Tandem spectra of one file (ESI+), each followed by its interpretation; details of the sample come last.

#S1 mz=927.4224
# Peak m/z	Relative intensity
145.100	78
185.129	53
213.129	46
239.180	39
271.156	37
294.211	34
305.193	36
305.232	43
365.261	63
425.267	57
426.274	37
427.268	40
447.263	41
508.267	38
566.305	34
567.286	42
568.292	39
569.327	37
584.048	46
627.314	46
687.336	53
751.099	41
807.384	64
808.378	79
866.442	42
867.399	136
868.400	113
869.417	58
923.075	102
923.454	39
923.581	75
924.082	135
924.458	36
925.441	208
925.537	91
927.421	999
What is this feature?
Neutral losses: C2H4O2 to 867.399. Low-mass fragments fit 145.100 C11H13+. RT = 6.1 min

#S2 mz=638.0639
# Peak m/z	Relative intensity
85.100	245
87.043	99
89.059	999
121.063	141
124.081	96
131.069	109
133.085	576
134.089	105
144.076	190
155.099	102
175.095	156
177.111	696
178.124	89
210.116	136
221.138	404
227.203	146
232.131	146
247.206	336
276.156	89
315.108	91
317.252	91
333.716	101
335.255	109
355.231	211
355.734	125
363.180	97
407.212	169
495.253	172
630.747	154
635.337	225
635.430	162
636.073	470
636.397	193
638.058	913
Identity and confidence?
Low-mass fragments fit 144.076 C5H10N3O2+, 133.085 C6H13O3+, 89.059 C4H9O2+, 87.043 C4H7O2+, 85.100 C6H13+. RT = 6.1 min

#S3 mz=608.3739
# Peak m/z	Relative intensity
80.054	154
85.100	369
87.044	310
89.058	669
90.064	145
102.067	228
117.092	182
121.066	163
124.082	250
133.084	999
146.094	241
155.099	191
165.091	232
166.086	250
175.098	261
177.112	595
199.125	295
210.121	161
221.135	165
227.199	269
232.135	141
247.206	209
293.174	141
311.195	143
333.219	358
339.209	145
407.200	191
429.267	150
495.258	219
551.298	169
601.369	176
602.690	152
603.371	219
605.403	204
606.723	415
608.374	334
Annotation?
Low-mass fragments fit 165.091 C10H13O2+, 87.044 C4H7O2+, 85.100 C6H13+. RT = 6.1 min

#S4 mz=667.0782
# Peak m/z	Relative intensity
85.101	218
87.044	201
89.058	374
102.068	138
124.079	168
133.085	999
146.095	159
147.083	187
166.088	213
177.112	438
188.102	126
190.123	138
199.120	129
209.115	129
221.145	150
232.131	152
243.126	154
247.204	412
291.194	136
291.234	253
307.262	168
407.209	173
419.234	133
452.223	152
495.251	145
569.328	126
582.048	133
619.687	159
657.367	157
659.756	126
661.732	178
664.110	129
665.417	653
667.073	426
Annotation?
Low-mass fragments fit 133.085 C6H13O3+, 85.101 C6H13+. RT = 6.1 min

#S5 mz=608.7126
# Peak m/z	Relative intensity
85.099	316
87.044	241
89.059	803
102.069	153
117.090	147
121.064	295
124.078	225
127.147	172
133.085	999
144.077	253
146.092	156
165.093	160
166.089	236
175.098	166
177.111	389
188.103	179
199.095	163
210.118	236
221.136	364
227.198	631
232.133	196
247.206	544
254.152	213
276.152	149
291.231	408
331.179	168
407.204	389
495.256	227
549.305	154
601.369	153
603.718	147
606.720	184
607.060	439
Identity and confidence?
Low-mass fragments fit 133.085 C6H13O3+, 127.147 C9H19+, 121.064 C8H9O+, 117.090 C6H13O2+, 89.059 C4H9O2+, 87.044 C4H7O2+. RT = 6.1 min

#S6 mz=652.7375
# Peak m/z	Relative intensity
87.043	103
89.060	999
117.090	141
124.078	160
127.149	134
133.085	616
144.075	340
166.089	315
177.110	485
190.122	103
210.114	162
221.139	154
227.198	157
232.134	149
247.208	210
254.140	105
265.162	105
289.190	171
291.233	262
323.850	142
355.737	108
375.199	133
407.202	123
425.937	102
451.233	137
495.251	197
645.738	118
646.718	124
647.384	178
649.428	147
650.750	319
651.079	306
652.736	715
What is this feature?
Low-mass fragments fit 133.085 C6H13O3+, 89.060 C4H9O2+. RT = 6.1 min

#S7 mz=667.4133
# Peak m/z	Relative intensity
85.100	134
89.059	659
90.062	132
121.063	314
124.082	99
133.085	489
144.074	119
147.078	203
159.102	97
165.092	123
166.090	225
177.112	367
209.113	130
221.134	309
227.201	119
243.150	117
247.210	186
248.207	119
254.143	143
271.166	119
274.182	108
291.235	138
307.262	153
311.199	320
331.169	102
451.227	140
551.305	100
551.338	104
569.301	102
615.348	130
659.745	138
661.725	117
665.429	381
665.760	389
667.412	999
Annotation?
Low-mass fragments fit 133.085 C6H13O3+, 89.059 C4H9O2+, 85.100 C6H13+. RT = 6.1 min

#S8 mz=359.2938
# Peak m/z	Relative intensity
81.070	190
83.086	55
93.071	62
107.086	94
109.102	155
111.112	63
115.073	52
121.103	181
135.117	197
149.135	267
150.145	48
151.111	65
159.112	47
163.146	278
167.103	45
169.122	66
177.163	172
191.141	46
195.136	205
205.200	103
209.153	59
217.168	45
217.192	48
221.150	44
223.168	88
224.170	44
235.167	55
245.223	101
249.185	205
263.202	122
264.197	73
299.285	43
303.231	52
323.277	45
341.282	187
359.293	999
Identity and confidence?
Composition C24H39O2+; not identified further. RT = 6.1 min

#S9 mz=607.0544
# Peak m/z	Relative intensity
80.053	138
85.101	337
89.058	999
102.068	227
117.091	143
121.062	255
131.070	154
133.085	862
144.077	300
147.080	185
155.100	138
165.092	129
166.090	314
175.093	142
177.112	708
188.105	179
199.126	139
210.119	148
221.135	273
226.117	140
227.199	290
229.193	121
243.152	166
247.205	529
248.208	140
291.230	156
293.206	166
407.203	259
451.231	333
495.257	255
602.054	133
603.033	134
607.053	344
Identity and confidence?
Low-mass fragments fit 133.085 C6H13O3+, 131.070 C6H11O3+, 117.091 C6H13O2+, 85.101 C6H13+. RT = 6.1 min

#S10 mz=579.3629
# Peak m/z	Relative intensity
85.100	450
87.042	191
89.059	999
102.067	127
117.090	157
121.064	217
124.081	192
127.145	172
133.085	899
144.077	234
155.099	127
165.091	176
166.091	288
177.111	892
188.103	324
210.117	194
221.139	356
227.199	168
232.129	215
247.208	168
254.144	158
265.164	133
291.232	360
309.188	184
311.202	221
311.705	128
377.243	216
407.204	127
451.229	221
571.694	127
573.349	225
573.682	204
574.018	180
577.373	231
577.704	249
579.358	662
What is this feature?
Low-mass fragments fit 165.091 C10H13O2+, 117.090 C6H13O2+, 89.059 C4H9O2+, 85.100 C6H13+. RT = 6.1 min

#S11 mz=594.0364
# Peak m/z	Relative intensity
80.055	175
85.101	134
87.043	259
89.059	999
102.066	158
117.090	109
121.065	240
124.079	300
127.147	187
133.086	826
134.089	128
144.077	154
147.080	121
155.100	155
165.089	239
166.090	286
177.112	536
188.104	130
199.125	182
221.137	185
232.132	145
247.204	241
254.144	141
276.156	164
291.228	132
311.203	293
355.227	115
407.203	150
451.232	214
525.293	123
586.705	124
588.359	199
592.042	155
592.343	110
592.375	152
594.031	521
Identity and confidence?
Low-mass fragments fit 127.147 C9H19+, 89.059 C4H9O2+, 85.101 C6H13+. RT = 6.1 min

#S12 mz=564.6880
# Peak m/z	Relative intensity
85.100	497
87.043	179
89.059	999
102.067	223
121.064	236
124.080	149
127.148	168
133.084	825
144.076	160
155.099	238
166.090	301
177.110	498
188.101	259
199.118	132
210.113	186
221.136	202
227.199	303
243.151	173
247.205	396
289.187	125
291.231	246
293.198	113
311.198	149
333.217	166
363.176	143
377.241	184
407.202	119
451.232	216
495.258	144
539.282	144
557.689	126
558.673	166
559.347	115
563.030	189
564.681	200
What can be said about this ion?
Low-mass fragments fit 144.076 C5H10N3O2+, 121.064 C8H9O+, 89.059 C4H9O2+, 87.043 C4H7O2+, 85.100 C6H13+. RT = 6.1 min

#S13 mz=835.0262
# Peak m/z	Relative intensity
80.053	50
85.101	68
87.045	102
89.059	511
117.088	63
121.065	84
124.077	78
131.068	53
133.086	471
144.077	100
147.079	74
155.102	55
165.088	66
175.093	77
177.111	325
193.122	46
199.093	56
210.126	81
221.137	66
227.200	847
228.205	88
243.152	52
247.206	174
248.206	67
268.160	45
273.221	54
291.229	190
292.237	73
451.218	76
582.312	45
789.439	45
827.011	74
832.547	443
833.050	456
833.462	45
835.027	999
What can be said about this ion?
Low-mass fragments fit 89.059 C4H9O2+, 85.101 C6H13+. RT = 6.1 min

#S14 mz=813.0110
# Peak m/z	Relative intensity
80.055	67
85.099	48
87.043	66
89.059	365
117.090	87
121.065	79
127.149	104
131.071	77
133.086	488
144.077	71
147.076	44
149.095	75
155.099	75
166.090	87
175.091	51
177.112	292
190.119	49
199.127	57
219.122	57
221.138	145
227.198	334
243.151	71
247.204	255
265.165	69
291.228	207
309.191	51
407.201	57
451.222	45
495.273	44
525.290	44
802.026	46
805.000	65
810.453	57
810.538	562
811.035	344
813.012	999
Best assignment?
Low-mass fragments fit 149.095 C10H13O+, 133.086 C6H13O3+, 121.065 C8H9O+, 89.059 C4H9O2+, 87.043 C4H7O2+. RT = 6.1 min

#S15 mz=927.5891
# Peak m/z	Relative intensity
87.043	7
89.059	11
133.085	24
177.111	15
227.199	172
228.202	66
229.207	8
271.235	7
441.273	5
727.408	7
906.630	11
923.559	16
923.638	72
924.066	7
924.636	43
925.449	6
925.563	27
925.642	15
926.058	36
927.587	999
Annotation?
Low-mass fragments fit 133.085 C6H13O3+, 89.059 C4H9O2+. RT = 6.1 min

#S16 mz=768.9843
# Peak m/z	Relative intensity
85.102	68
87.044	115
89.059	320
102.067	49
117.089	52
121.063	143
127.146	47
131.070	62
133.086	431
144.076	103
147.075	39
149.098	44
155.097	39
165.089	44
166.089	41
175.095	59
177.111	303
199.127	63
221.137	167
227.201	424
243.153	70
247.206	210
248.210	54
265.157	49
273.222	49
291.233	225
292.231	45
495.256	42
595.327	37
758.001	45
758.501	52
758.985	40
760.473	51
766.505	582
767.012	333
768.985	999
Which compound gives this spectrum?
Low-mass fragments fit 144.076 C5H10N3O2+, 133.086 C6H13O3+, 131.070 C6H11O3+, 89.059 C4H9O2+, 87.044 C4H7O2+. RT = 6.1 min

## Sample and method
Organism: Homo sapiens
MS platform: maXis impact HD
Extract: 90% ethanol-water
Material: stool (fecal swab)
Method: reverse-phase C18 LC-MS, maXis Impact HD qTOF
Dataset: American Gut Phase 1 - Metabolomics
Keywords: human, stool, fecal, metabolome
